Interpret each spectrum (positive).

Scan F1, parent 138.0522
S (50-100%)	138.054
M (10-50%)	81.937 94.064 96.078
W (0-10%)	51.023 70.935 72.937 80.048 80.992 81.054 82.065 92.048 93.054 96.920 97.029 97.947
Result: Best ion formula, uncertain: C7H8NO2+. It comes off at 0.1 min.

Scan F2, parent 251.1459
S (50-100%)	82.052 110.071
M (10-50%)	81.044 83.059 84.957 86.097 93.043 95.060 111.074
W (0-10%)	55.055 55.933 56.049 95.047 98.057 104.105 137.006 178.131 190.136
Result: Small ions: 86.097 C5H12N+, 56.049 C3H6N+, 55.055 C4H7+. Possible markers: 86.097 (leucine or isoleucine immonium). No confident formula. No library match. It comes off at 0.6 min.

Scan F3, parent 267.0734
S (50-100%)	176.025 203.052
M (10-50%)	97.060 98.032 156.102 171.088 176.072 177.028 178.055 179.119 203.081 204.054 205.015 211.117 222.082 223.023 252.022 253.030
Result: Best ion formula, uncertain: C10H16N2NaO3S+. A better scan would help confirm this. It comes off at 0.5 min.

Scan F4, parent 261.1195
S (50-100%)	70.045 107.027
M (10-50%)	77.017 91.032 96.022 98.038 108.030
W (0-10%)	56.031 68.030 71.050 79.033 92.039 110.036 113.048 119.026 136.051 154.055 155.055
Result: Best ion formula, uncertain: C14H17N2O3+. A better scan would help confirm this. Some main peaks are unassigned, so the spectrum may be mixed. It comes off at 0.9 min.

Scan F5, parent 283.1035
S (50-100%)	167.046 [C7H7N2O3+]
M (10-50%)	140.033 [C6H6NO3+] 168.050 169.058 206.068 207.073 211.070
W (0-10%)	86.083 97.077 [C5H9N2+] 142.048 [C6H8NO3+] 146.043 158.065 166.038 182.068 183.058 193.063 [C14H9O+ (loss of C2H6N2O2)] 222.060 223.079
Result: Best ion formula, uncertain: C16H15N2O3+. A better scan would help confirm this. Estimated probability 0.86. It comes off at 1.1 min.

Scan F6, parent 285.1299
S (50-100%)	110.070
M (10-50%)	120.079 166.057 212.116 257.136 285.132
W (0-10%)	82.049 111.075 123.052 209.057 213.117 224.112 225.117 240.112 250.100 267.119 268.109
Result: Losses from the precursor: CO to 257.136. No confident formula. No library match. It comes off at 0.7 min.

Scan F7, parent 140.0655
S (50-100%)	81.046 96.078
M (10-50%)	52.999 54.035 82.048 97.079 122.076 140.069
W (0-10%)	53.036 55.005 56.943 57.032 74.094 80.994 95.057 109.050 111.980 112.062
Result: No confident formula. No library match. It comes off at 0.3 min.

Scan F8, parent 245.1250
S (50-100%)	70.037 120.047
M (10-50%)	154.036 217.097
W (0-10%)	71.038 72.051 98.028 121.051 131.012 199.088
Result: Best ion formula, uncertain: C14H17N2O2+. A better scan would help confirm this. It comes off at 1.3 min.

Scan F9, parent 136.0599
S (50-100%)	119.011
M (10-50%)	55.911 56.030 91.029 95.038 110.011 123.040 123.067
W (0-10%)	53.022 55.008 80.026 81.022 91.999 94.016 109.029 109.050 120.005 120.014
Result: Best ion formula, uncertain: C5H6N5+. A better scan would help confirm this. Some main peaks are unassigned, so the spectrum may be mixed. It comes off at 0.4 min.

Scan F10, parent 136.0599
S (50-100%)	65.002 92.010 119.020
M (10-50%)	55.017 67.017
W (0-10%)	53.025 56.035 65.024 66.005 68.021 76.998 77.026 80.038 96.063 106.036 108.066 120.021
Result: Best ion formula, uncertain: C5H6N5+. A better scan would help confirm this. Some main peaks are unassigned, so the spectrum may be mixed. It comes off at 1.1 min.

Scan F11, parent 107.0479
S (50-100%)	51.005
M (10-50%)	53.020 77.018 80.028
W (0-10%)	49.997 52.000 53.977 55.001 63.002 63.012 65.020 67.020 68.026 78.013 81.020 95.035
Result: Best ion formula, uncertain: C7H7O+. A better scan would help confirm this. Some main peaks are unassigned, so the spectrum may be mixed. It comes off at 1.0 min.

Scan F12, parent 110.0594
S (50-100%)	54.033 [C3H4N+ (loss of C3H4O)] 55.054 [C4H7+ (loss of C2HNO)] 56.048 [C3H6N+ (loss of C3H2O)]
M (10-50%)	56.939 67.054 [C5H7+ (loss of HNCO)] 67.983 70.063 72.935 81.937 82.028 [C4H4NO+ (loss of C2H4)] 82.062 83.057 83.949 84.081 85.077 92.046
W (0-10%)	84.959 95.083
Result: Ion C6H8NO+, likely [M+H]+ of C6H7NO; structure open. Estimated probability 0.87. It comes off at 0.5 min.
Chance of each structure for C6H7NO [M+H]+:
  18% 4-[(Z)-prop-1-enyl]-1,2-oxazole, CC=Cc1cnoc1
  12% 2-formylpent-2-enenitrile, CCC=C(C#N)C=O
  10% 4-cyclopropyl-1,2-oxazole, c1nocc1C1CC1
  5% 4-prop-1-en-2-yl-1,2-oxazole, C=C(C)c1cnoc1
  55% something else

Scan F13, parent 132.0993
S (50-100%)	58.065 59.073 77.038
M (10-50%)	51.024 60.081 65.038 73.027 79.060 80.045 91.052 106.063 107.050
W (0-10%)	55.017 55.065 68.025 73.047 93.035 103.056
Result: Losses from the precursor: C3H9N to 73.027. Small ions: 73.027 C3H5O2+, 60.081 C3H10N+, 58.065 C3H8N+. No confident formula. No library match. It comes off at 0.3 min.

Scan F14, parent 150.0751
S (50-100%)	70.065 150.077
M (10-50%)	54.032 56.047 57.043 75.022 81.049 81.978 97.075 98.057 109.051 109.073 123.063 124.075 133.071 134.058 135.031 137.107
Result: Small ions: 70.065 C4H8N+. Possible markers: 70.065 (proline immonium). No confident formula. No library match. It comes off at 0.5 min.

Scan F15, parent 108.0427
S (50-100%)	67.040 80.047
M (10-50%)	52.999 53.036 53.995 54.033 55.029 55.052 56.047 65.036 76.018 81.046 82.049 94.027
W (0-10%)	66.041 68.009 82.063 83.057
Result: Losses from the precursor: CO to 80.047, CH4O to 76.018, HNCO to 65.036. Small ions: 55.029 C2H3N2+, 54.033 C3H4N+. No confident formula. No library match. It comes off at 0.4 min.

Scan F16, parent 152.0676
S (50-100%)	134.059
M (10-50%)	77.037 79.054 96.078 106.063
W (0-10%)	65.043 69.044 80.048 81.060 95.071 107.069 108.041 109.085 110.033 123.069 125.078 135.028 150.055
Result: Best ion formula, uncertain: C6H11NNaO2+. A better scan would help confirm this. It comes off at 0.3 min.

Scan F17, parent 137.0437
S (50-100%)	110.035 [C4H4N3O+ (loss of HCN)] 137.045 [C5H5N4O+ precursor]
M (10-50%)	55.028 [C2H3N2+ (loss of C3H2N2O)] 81.057 94.039 [C4H4N3+ (loss of HNCO)] 97.074 109.074 119.034 [C5H3N4+ (loss of H2O)]
W (0-10%)	56.048 70.064 82.040 [C3H4N3+ (loss of C2HNO)] 83.060 92.048 94.065 95.060 96.078 120.021 120.041
Result: Ion C5H5N4O+, likely [M+H]+ of C5H4N4O; structure open. A better scan would help confirm this. Estimated probability 0.84. It comes off at 0.5 min.
Chance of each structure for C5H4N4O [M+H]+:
  12% Allopurinol, Oc1ncnc2n[nH]cc12
  11% Hypoxanthine, Oc1ncnc2nc[nH]c12
  5% 9-hydroxypurine, On1cnc2cncnc21
  72% something else

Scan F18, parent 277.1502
S (50-100%)	107.035 136.061
M (10-50%)	86.083 98.044 113.023 [C5H5O3+] 114.074 129.085 171.096 178.066 193.118 [C10H18NaO2+ (loss of C3H4N2O)] 204.125 205.060 217.099 233.093 233.153 235.117 236.089 262.217
Result: Best ion formula, uncertain: C13H22N2NaO3+. This ion alone may not settle the call. Estimated probability 0.77. It comes off at 1.1 min.

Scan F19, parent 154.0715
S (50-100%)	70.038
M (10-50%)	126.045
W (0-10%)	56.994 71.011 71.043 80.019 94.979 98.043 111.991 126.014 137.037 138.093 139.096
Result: Best ion formula, uncertain: C5H8N5O+. A better scan would help confirm this. It comes off at 1.2 min.

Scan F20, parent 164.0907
S (50-100%)	93.031 120.041
M (10-50%)	53.038 [C4H5+] 66.031 67.028 [C3H3N2+ (loss of C4H7N3)] 68.035 79.028 [C4H3N2+ (loss of C3H7N3)] 79.041 80.035 80.049 [C5H6N+ (loss of C2H4N4)] 81.030 92.025 [C4H2N3+ (loss of C3H8N2)] 94.036 108.044 119.033 121.049 [C5H5N4+ (loss of C2H5N)] 122.059 162.073
Result: Likely 6-dimethylaminopurine, CN(C)c1ncnc2nc[nH]c12 (C7H9N5, [M+H]+). Estimated probability 0.88. It comes off at 0.5 min.
Chance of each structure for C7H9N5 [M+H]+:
  88% 6-dimethylaminopurine, CN(C)c1ncnc2nc[nH]c12
  12% something else

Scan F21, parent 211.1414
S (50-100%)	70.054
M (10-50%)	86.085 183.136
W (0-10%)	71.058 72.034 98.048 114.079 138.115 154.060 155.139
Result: Best ion formula, uncertain: C11H19N2O2+. A better scan would help confirm this. Some main peaks are unassigned, so the spectrum may be mixed. It comes off at 1.2 min.

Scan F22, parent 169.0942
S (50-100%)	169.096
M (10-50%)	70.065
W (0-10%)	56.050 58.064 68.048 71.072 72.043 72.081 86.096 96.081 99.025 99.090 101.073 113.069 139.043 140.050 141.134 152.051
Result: Small ions: 99.090 C5H11N2+, 96.081 C6H10N+, 86.096 C5H12N+, 72.081 C4H10N+, 72.043 C3H6NO+, 70.065 C4H8N+, 58.064 C3H8N+, 56.050 C3H6N+. Possible markers: 70.065 (proline immonium). No confident formula. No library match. It comes off at 0.6 min.

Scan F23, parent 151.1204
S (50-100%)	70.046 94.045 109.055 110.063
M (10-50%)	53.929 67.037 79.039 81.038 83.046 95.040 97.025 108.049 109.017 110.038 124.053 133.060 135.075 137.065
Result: Small ions: 79.039 C2H7O3+. No confident formula. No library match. It comes off at 0.6 min.

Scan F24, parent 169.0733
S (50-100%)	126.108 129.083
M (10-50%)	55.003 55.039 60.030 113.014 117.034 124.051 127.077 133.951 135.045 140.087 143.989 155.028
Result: The ion is C9H10N2Na+. This ion alone may not settle the call. It comes off at 1.1 min.

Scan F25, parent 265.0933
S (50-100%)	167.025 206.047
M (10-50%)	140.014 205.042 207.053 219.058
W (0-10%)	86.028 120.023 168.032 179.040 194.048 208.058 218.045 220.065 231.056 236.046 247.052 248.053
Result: Ion C16H13N2O2+, likely [M+H]+ of C16H12N2O2; structure open. A better scan would help confirm this. Estimated probability 0.72. It comes off at 1.3 min.
Chance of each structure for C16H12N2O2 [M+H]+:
  52% Perlolyrine, OCc1ccc(-c2nccc3c2[nH]c2ccccc23)o1
  48% something else

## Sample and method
Source: Antarctic bacteria
Instrument: Agilent QTOF
Study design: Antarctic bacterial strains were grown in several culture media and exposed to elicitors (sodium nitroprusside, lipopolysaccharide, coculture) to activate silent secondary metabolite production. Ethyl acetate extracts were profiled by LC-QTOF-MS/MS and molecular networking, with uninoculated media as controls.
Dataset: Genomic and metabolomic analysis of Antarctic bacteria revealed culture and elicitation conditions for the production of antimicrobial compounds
